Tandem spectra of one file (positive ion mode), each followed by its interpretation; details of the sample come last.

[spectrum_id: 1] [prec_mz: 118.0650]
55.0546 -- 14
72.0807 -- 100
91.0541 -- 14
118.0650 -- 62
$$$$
Ion formula C8H8N+; adduct and structure open. Collision energy 27.5.

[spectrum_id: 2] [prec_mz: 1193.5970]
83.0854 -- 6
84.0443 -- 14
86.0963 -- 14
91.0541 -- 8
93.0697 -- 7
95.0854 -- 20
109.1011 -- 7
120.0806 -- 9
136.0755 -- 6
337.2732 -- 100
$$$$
Small ions: 136.0755 C8H10NO+, 120.0806 C8H10N+, 109.1011 C8H13+, 95.0854 C7H11+, 93.0697 C7H9+, 91.0541 C7H7+, 86.0963 C5H12N+, 84.0443 C4H6NO+, 83.0854 C6H11+. Collision energy 27.5.

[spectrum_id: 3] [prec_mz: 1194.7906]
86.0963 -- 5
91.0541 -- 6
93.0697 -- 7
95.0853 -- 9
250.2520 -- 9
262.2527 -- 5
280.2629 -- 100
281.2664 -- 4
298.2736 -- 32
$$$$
Small ions: 95.0853 C7H11+, 93.0697 C7H9+, 91.0541 C7H7+, 86.0963 C5H12N+. Collision energy 27.5.

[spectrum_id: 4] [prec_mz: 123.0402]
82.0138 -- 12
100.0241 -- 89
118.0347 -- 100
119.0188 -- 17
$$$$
Likely magnesium adduct ion: MgC4H7N2O+. Collision energy 27.5.

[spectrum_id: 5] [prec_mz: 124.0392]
80.0493 -- 13 [C5H6N+ loss of CO2]
82.0649 -- 7
95.0601 -- 1
96.0441 -- 9 [C5H6NO+ loss of CO]
124.0390 -- 100 [C6H6NO2+ precursor]
$$$$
[M+H]+ of C6H5NO2; best candidate, uncertain: nicotinic acid, O=C(O)c1cccnc1. Class: Pyridines and derivatives. Collision energy 27.5.
Possible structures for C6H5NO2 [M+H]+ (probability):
  nicotinic acid, O=C(O)c1cccnc1 (0.54)
  Isonicotinic acid, O=C(O)c1ccncc1 (0.20)
  other (0.26)

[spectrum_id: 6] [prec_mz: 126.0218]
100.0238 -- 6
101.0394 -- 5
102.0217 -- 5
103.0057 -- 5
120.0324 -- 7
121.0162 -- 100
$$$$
Likely calcium adduct ion: CaC4H8NO+. Collision energy 27.5.

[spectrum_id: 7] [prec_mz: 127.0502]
56.9650 -- 10
69.0335 -- 25 [C4H5O+ loss of CH2N2O]
81.0334 -- 17
84.0150 -- 7
84.0443 -- 14 [C4H6NO+ loss of HNCO]
93.0201 -- 14 [C5H3NO+•]
109.0283 -- 23
109.0394 -- 12 [C5H5N2O+ loss of H2O]
110.0236 -- 46 [C5H4NO2+ loss of NH3]
127.0499 -- 100 [C5H7N2O2+ precursor]
$$$$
Likely Thymine, Cc1cnc(O)nc1O (C5H6N2O2, [M+H]+). Class: Diazines. Collision energy 27.5.
Possible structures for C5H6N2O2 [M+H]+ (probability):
  Thymine, Cc1cnc(O)nc1O (0.84)
  other (0.16)

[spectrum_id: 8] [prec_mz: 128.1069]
56.9650 -- 6
58.0652 -- 4 [C3H8N+ loss of C4H6O]
72.0443 -- 100 [C3H6NO+ loss of C4H8]
82.0649 -- 8 [C5H8N+ loss of C2H6O]
84.0148 -- 6
93.0201 -- 9
100.0755 -- 6 [C5H10NO+ loss of C2H4]
128.1067 -- 45 [C7H14NO+ precursor]
$$$$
C7H14NO+; most likely C7H13NO as [M+H]+. No structure assigned. Collision energy 27.5.
Possible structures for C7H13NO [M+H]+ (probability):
  hept-3-enamide, CCCC=CCC(N)=O (0.07)
  3-(2-methylbutyl)aziridin-2-one, CCC(C)CC1NC1=O (0.05)
  other (0.88)

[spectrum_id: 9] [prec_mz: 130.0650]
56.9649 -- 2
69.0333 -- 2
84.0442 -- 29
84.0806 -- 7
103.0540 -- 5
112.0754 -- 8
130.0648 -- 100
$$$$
Ion formula probably C9H8N+. The call may need more than this one scan. Collision energy 27.5.

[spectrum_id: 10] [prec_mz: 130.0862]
84.0806 -- 100 [C5H10N+ loss of CH2O2]
130.0860 -- 22 [C6H12NO2+ precursor]
$$$$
[M+H]+ of C6H11NO2; best candidate, uncertain: Pipecolic acid, O=C(O)C1CCCCN1. Collision energy 27.5.
Possible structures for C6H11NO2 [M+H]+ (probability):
  Pipecolic acid, O=C(O)C1CCCCN1 (0.52)
  other (0.48)

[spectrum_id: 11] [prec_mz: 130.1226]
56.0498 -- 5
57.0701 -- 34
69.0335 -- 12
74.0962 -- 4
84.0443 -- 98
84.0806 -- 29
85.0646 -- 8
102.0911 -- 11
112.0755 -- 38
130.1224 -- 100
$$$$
C7H16NO+; most likely C7H15NO as [M+H]+. No structure assigned. Collision energy 27.5.

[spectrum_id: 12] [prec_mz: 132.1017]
86.0962 -- 100 [C5H12N+ loss of CH2O2]
$$$$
[M+H]+ of C6H13NO2; a weak lead is Leucine, CC(C)CC(N)C(=O)O or something close to it. Collision energy 27.5.
Possible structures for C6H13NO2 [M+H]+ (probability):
  Leucine, CC(C)CC(N)C(=O)O (0.56)
  Isoleucine, CCC(C)C(N)C(=O)O (0.08)
  other (0.36)

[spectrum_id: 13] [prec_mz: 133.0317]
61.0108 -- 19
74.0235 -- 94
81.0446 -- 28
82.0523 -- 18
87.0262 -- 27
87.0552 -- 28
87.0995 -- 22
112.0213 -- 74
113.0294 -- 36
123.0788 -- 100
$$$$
Ion formula probably C5H9O2S+. The call may need more than this one scan. Much of the strong signal is not assigned to this ion. Collision energy 27.5.

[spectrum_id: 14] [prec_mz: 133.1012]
55.0546 -- 8 [C4H7+ loss of C6H6]
56.9650 -- 16
72.0807 -- 19
74.0235 -- 21
87.0996 -- 8
88.0392 -- 8
91.0541 -- 58 [C7H7+ loss of C3H6]
105.0697 -- 100 [C8H9+ loss of C2H4]
131.0855 -- 5
133.1009 -- 87 [C10H13+ precursor]
$$$$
Ion formula probably C10H13+. The call may need more than this one scan. Collision energy 27.5.

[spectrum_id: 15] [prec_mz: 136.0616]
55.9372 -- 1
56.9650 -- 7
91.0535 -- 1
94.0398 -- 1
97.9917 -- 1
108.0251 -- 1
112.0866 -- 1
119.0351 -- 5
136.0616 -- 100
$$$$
Ion formula C5H6N5+; adduct and structure open. Collision energy 27.5.

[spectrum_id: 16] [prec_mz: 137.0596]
94.0411 -- 23 [C6H6O+•]
122.0360 -- 41 [C7H6O2+•]
137.0595 -- 100 [C8H9O2+ precursor]
$$$$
C8H9O2+; most likely C8H8O2 as [M+H]+. No structure assigned. Collision energy 27.5.

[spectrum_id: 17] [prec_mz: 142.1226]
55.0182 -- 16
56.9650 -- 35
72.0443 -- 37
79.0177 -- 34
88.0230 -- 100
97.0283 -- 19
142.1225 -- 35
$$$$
Ion formula probably C8H16NO+. Much of the strong signal is not assigned to this ion. Collision energy 27.5.

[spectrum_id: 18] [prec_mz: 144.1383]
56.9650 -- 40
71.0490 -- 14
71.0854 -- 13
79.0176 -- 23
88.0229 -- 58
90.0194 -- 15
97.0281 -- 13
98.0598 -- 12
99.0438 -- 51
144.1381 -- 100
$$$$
Ion formula probably C8H18NO+. Much of the strong signal is not assigned to this ion. Collision energy 27.5.

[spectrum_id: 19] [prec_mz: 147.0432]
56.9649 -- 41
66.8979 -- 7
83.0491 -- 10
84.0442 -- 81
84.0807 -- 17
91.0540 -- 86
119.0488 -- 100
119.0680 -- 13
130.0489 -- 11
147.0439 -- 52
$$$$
Losses from the precursor: CO to 119.0488. Small ions: 91.0540 C7H7+, 84.0807 C5H10N+, 84.0442 C4H6NO+, 83.0491 C5H7O+. Possible markers: 91.0540 (benzyl or tropylium), 84.0807 (lysine or pipecolate immonium), 84.0442 (glutamate or glutamine fragment). Collision energy 27.5.

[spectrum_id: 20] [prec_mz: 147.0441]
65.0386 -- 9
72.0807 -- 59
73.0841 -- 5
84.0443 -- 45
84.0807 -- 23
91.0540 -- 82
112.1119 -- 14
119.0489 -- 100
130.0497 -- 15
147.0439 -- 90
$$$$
Losses from the precursor: CO to 119.0489. Small ions: 91.0540 C7H7+, 84.0807 C5H10N+, 84.0443 C4H6NO+, 72.0807 C4H10N+, 65.0386 C5H5+. Possible markers: 91.0540 (benzyl or tropylium), 84.0807 (lysine or pipecolate immonium), 84.0443 (glutamate or glutamine fragment). Collision energy 27.5.

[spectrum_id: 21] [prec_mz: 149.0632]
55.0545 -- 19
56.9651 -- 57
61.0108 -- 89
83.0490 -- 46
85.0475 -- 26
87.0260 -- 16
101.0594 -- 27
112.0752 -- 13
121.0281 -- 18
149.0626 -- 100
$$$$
Losses from the precursor: CH4S to 101.0594, CH2O2 + H2O to 85.0475. Small ions: 101.0594 C5H9O2+, 55.0545 C4H7+. Collision energy 27.5.

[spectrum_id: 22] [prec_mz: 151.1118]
56.9649 -- 4
57.0699 -- 5 [C4H9+ loss of C6H6O]
67.0542 -- 5 [C5H7+ loss of C5H8O]
81.0333 -- 13 [C5H5O+ loss of C5H10]
81.0698 -- 2 [C6H9+ loss of C4H6O]
88.0228 -- 2
94.0411 -- 9 [C6H6O+•]
95.0488 -- 14 [C6H7O+ loss of C4H8]
97.0095 -- 7
151.1116 -- 100 [C10H15O+ precursor]
$$$$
[M+H-H2O]+ of C10H16O2; best candidate, uncertain: (5-pentylfuran-2-yl)methanol, CCCCCc1ccc(CO)o1. Collision energy 27.5.
Possible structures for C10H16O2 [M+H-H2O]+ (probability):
  (5-pentylfuran-2-yl)methanol, CCCCCc1ccc(CO)o1 (0.56)
  other (0.44)

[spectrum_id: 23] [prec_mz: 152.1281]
56.9650 -- 18
57.0337 -- 5 [C3H5O+ loss of C3H13NO2]
59.0493 -- 100 [C3H7O+ loss of C3H11NO2]
69.0335 -- 5 [C4H5O+ loss of C2H13NO2]
98.9751 -- 11
116.9856 -- 15
134.9963 -- 21
$$$$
Ion formula probably C6H18NO3+. Collision energy 27.5.

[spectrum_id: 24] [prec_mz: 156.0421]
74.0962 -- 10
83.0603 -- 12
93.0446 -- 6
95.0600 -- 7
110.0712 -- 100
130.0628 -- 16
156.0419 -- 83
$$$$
Small ions: 93.0446 C5H5N2+. Collision energy 27.5.

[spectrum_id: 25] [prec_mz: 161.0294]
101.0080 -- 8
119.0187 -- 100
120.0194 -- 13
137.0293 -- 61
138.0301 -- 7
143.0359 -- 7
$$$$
Likely magnesium adduct ion: MgC4H9O5+. Collision energy 27.5.

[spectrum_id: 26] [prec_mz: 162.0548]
56.9650 -- 5
89.0383 -- 4 [C7H5+ loss of C2H3NO2]
102.9681 -- 4
116.0492 -- 26 [C8H6N+ loss of CH2O2]
118.0730 -- 4
134.0599 -- 22 [C8H8NO+ loss of CO]
144.0443 -- 24 [C9H6NO+ loss of H2O]
144.0807 -- 18
145.0842 -- 54
162.0547 -- 100 [C9H8NO2+ precursor]
$$$$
C9H8NO2+; most likely C9H7NO2 as [M+H]+. No structure assigned. Collision energy 27.5.
Possible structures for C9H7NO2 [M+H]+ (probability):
  4,6-Dihydroxyquinoline, O=c1cc[nH]c2ccc(O)cc12 (0.25)
  2,8-Quinolinediol, O=c1ccc2cccc(O)c2[nH]1 (0.09)
  3-hydroxy-1H-quinolin-2-one, O=c1[nH]c2ccccc2cc1O (0.08)
  other (0.58)

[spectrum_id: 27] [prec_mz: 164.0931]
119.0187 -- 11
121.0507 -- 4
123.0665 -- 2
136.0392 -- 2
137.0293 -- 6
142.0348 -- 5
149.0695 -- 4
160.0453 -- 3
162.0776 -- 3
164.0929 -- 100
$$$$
Ion formula C7H10N5+; adduct and structure open. Collision energy 27.5.

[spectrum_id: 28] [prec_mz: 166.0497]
95.0490 -- 20 [C6H7O+ loss of C2HNO2]
110.0599 -- 23 [C6H8NO+ loss of C2O2]
119.0188 -- 10
120.0194 -- 30 [C7H4O2+•]
120.0805 -- 35
137.0293 -- 10
138.0302 -- 20 [C7H6O3+•]
143.0360 -- 16
151.0264 -- 14 [C7H5NO3+•]
166.0496 -- 100 [C8H8NO3+ precursor]
$$$$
Ion formula C8H8NO3+; adduct and structure open. Collision energy 27.5.

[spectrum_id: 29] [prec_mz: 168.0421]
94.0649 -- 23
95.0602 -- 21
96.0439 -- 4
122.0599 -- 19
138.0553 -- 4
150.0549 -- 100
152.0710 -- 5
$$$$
Unknown. Collision energy 27.5.

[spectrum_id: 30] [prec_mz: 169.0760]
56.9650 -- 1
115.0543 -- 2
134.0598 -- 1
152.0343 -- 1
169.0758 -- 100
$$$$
C11H9N2+; most likely C11H8N2 as [M+H]+. No structure assigned. Collision energy 27.5.

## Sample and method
Organism listed for the study: Zea mays
Acquired on: Q Exactive
Data set: Reference metabolome of Zea mays, several tissues, redundant spectra removed
